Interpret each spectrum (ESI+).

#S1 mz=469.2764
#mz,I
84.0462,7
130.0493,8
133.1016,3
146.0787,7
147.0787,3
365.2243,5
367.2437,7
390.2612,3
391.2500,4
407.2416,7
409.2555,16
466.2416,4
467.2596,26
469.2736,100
Neutral losses: C2H4O2 to 409.2555. Fragments with one fitting formula: 84.0462 C4H6NO+. Often a marker: 84.0462 (glutamate or glutamine fragment); isomers are possible. Retention time: 286 s.

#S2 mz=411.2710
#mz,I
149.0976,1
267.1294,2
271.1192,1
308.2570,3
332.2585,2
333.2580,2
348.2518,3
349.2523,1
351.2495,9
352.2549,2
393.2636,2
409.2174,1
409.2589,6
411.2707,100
Neutral losses: H2O to 393.2636, C2H4O2 to 351.2495. Retention time: 292 s.

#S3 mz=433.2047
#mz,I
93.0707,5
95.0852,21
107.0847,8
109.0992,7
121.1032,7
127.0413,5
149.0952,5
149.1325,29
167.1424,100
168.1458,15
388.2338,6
C20H33O10+; most likely C20H32O10 as [M+H]+. No structure assigned. Confidence 0.79. Retention time: 282 s.
Peak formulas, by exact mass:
93.0707 C7H9+
95.0852 C7H11+
107.0847 C8H11+
149.0952 C10H13O+
149.1325 C11H17+
167.1424 C11H19O+

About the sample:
Source given for the study: food metagenome
Acquired on: maXis
This injection: material: avocado; method: dilution 1x
Study: GFOP - subsets - Qemistree
Accession: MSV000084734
